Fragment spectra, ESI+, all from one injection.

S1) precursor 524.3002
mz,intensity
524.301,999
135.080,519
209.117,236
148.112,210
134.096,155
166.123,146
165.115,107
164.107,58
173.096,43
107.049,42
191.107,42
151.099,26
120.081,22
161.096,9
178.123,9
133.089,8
Tentative composition C31H42NO6+. (p = 0.51). tR 2.9 min.
Assigned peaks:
- 524.301: C31H42NO6+ precursor
- 209.117: C12H17O3+
- 191.107: C12H15O2+
- 173.096: C12H13O+
- 166.123: C10H16NO+
- 165.115: C10H15NO+•
- 164.107: C10H14NO+
- 148.112: C10H14N+
- 135.080: C9H11O+
- 134.096: C9H12N+
- 120.081: C8H10N+
- 107.049: C7H7O+

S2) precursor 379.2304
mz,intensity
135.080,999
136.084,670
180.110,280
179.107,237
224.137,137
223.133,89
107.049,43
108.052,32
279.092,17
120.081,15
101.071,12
Likely CC(C)(c1ccc(OCCO)cc1)c1ccc(OCCOCCO)cc1 (C21H28O5, [M+NH4]+). The selected precursor is its M+1 isotope peak. (p = 0.76). tR 3.8 min.

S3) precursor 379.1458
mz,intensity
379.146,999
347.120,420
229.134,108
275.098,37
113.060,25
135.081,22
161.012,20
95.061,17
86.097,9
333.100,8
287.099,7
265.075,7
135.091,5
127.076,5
Precursor loses CH4O to 347.120. Fragments with one fitting formula: 135.081 C9H11O+, 113.060 C6H9O2+. No formula scored well. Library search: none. tR 3.3 min.

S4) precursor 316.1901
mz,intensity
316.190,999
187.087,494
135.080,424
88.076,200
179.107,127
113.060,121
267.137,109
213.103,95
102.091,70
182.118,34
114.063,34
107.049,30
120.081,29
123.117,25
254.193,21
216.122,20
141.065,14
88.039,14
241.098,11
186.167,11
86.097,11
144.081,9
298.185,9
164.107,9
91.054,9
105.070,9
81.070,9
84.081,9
C19H26NO3+; most likely C19H25NO3 as [M+H]+. No structure assigned. This scan alone may not settle the call. (p = 0.85). tR 2.9 min.
Assigned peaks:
- 316.190: C19H26NO3+ precursor
- 267.137: C18H19O2+ (loss of CH7NO)
- 182.118: C10H16NO2+ (loss of C9H10O)
- 179.107: C11H15O2+ (loss of C8H11NO)
- 135.080: C9H11O+ (loss of C10H15NO2)
- 123.117: C9H15+ (loss of C10H11NO3)
- 120.081: C8H10N+ (loss of C11H16O3)
- 113.060: C6H9O2+
- 107.049: C7H7O+
- 102.091: C5H12NO+
- 88.076: C4H10NO+
Possible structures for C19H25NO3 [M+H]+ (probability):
- CNCC(O)COc1ccc(C(C)(C)c2ccc(O)cc2)cc1 (in silico), p=0.17
- other, p=0.83

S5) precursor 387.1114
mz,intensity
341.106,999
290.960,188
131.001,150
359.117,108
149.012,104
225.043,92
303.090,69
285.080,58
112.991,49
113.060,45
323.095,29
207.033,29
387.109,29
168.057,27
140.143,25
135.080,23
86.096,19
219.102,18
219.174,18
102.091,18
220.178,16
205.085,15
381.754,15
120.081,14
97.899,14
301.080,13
Tentative composition C18H19N4O4S+. (p = 0.51). tR 3.4 min.
Assigned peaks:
- 387.109: C18H19N4O4S+ precursor
- 359.117: C17H19N4O3S+ (loss of CO)
- 341.106: C17H17N4O2S+ (loss of CH2O2)
- 303.090: C14H15N4O2S+ (loss of C4H4O2)
- 285.080: C14H13N4OS+ (loss of C4H6O3)
- 113.060: C6H9O2+

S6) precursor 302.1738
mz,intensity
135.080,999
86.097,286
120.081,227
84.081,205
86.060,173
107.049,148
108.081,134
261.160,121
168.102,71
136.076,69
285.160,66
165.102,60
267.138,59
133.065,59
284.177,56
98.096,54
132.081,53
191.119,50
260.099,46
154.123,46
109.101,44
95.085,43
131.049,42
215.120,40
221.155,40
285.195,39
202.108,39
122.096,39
Fragments with one fitting formula: 165.102 C9H13N2O+, 136.076 C8H10NO+, 135.080 C9H11O+, 132.081 C9H10N+, 120.081 C8H10N+, 108.081 C7H10N+, 107.049 C7H7O+, 98.096 C6H12N+, 86.097 C5H12N+, 86.060 C4H8NO+, 84.081 C5H10N+. Candidate ion formulas, none certain: C18H24NO3+ (score 0.25, explains 78%). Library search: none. tR 2.8 min.

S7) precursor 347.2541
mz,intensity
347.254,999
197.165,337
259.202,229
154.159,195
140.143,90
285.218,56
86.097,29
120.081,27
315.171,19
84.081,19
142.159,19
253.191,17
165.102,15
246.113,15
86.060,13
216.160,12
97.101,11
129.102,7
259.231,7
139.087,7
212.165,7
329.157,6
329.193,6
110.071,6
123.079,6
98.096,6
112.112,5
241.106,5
Tentative composition C17H35N2O5+. This scan alone may not settle the call. (p = 0.74). tR 2.3 min.
Assigned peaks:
- 347.254: C17H35N2O5+ precursor
- 285.218: C15H29N2O3+ (loss of C2H6O2)
- 259.202: C13H27N2O3+ (loss of C4H8O2)
- 253.191: C14H25N2O2+ (loss of C3H10O3)
- 197.165: C11H21N2O+ (loss of C6H14O4)
- 165.102: C9H13N2O+ (loss of C8H22O4)
- 154.159: C10H20N+ (loss of C7H15NO5)
- 142.159: C9H20N+
- 140.143: C9H18N+
- 120.081: C8H10N+
- 86.097: C5H12N+
- 84.081: C5H10N+

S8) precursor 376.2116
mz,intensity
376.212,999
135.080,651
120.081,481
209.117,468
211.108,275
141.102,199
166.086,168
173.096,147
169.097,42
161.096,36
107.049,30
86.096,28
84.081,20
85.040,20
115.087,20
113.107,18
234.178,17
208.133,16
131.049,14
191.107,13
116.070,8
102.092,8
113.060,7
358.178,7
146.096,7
Likely CC(C)(c1ccc(OCC(O)CN)cc1)c1ccc(OCC(O)CO)cc1 (C21H29NO5, [M+H]+). This scan alone may not settle the call. (p = 0.74). tR 2.7 min.
Assigned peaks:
- 376.212: C21H30NO5+ precursor
- 209.117: C12H17O3+ (*C(C)(C)c1ccc(OCC(O)CO)cc1)
- 173.096: C12H13O+
- 166.086: C9H12NO2+ (*c1ccc(OCC(O)CN)cc1)
- 161.096: C11H13O+
- 135.080: C9H11O+
- 120.081: C8H10N+
- 107.049: C7H7O+
- 86.096: C5H12N+
Possible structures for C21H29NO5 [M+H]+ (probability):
- CC(C)(c1ccc(OCC(O)CN)cc1)c1ccc(OCC(O)CO)cc1, p=0.74
- other, p=0.26

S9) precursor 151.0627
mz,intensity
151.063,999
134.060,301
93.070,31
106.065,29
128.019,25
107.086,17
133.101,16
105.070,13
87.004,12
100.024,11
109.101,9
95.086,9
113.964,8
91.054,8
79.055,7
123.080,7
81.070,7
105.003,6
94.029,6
Fragments with one fitting formula: 106.065 C7H8N+, 93.070 C7H9+. No formula scored well. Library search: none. tR 2.8 min.

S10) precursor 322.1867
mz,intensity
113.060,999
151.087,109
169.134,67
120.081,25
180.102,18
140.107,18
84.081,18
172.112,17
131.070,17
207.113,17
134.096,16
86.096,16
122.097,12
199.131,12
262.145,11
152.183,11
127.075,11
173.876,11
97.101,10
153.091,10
Tentative composition C14H28NO7+. Another ion of the same compound would help confirm this. (p = 0.88). tR 3.0 min.
Assigned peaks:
- 113.060: C6H9O2+

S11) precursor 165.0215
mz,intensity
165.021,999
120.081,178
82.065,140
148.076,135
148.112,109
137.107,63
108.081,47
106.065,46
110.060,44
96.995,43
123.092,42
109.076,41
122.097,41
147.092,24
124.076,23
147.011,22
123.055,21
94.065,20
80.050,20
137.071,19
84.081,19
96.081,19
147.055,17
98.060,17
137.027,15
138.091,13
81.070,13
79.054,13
Precursor loses H2O to 147.011. No formula scored well. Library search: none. tR 1.8 min.

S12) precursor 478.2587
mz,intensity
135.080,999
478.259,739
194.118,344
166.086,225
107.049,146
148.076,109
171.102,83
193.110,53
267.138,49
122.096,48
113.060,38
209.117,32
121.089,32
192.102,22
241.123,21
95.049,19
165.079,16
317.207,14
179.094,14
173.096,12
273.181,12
Candidate ion formulas, none certain: C29H36NO5+ (score 0.88, explains 96%). If C29H36NO5+: peaks explained: 267.138 C18H19O2+, 194.118 C11H16NO2+, 171.102 C9H15O3+, 166.086 C9H12NO2+, 148.076 C9H10NO+, 135.080 C9H11O+, 122.096 C8H12N+, 107.049 C7H7O+. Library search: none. tR 3.6 min.

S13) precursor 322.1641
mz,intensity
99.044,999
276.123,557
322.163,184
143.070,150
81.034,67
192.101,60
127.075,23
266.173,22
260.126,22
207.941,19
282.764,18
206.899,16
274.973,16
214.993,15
C17H24NO5+; most likely C17H23NO5 as [M+H]+. No structure assigned. (p = 0.84). tR 4.0 min.
Assigned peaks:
- 322.163: C17H24NO5+ precursor
- 276.123: C15H18NO4+ (loss of C2H6O)
- 192.101: C11H14NO2+ (loss of C6H10O3)
- 143.070: C7H11O3+ (loss of C10H13NO2)
- 99.044: C5H7O2+
- 81.034: C5H5O+

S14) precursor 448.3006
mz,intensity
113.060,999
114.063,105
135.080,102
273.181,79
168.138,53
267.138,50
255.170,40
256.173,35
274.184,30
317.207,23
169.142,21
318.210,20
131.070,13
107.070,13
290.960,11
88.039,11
Fragments with one fitting formula: 168.138 C10H18NO+, 135.080 C9H11O+, 113.060 C6H9O2+. No formula scored well. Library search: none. tR 3.8 min.

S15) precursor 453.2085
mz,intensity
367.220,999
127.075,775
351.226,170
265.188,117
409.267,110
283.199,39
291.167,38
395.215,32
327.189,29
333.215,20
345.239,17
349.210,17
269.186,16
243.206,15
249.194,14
Ion formula C21H34NaO9+; adduct and structure open. Another ion of the same compound would help confirm this. tR 4.1 min.

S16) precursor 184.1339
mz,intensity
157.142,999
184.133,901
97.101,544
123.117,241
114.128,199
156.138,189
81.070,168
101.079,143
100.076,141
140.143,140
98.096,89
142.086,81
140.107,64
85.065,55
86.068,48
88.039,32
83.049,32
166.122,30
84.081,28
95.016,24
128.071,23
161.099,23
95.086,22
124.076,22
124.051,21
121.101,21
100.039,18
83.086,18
C10H18NO2+; most likely C10H17NO2 as [M+H]+. No structure assigned. (p = 0.82). tR 2.7 min.
Assigned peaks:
- 184.133: C10H18NO2+ precursor
- 156.138: C9H18NO+ (loss of CO)
- 142.086: C7H12NO2+ (loss of C3H6)
- 140.143: C9H18N+ (loss of CO2)
- 140.107: C8H14NO+ (loss of C2H4O)
- 123.117: C9H15+ (loss of CH3NO2)
- 114.128: C7H16N+ (loss of C3H2O2)
- 100.076: C5H10NO+ (loss of C5H8O)
- 98.096: C6H12N+ (loss of C4H6O2)
- 97.101: C7H13+ (loss of C3H5NO2)
- 85.065: C5H9O+ (loss of C5H9NO)
- 81.070: C6H9+ (loss of C4H9NO2)

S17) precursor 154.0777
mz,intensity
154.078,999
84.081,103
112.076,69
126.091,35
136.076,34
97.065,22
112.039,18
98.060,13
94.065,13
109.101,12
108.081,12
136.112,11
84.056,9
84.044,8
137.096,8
No formula scored well. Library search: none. tR 1.8 min.

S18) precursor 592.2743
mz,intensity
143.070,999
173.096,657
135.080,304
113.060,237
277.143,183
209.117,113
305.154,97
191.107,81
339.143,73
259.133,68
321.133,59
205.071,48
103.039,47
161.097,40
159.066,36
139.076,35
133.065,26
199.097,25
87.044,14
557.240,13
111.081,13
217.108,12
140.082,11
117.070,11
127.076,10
C30H42NO11+; most likely C30H38O11 as [M+NH4]+. No structure assigned. (p = 0.80). tR 4.2 min.
Assigned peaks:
- 339.143: C17H23O7+
- 321.133: C17H21O6+
- 305.154: C21H21O2+
- 277.143: C16H21O4+
- 259.133: C16H19O3+
- 209.117: C12H17O3+
- 205.071: C8H13O6+
- 191.107: C12H15O2+
- 173.096: C12H13O+
- 161.097: C11H13O+
- 143.070: C7H11O3+
- 135.080: C9H11O+
- 113.060: C6H9O2+
- 103.039: C4H7O3+

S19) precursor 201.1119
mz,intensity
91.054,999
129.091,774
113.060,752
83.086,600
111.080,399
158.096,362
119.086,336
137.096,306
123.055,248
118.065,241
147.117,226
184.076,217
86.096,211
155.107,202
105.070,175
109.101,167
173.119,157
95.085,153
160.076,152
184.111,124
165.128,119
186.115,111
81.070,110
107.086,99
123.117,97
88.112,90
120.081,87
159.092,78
Precursor loses CH2O2 to 155.107, CH2O2 + H2O to 137.096. Fragments with one fitting formula: 159.092 C10H11N2+, 158.096 C11H12N+, 155.107 C9H15O2+, 147.117 C11H15+, 137.096 C9H13O+, 129.091 C7H13O2+, 123.117 C9H15+, 120.081 C8H10N+, 118.065 C8H8N+, 113.060 C6H9O2+, 111.080 C7H11O+, 109.101 C8H13+, 107.086 C8H11+, 95.085 C7H11+, 83.086 C6H11+, 81.070 C6H9+. No formula scored well. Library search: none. tR 2.4 min.

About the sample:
Source: Homo sapiens
Instrument: Q Exactive
Study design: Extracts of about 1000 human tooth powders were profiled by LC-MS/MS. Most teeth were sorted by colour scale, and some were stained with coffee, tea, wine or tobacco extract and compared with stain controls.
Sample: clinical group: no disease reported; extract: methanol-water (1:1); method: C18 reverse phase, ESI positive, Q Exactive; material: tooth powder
Project: phase2 1000 teeth
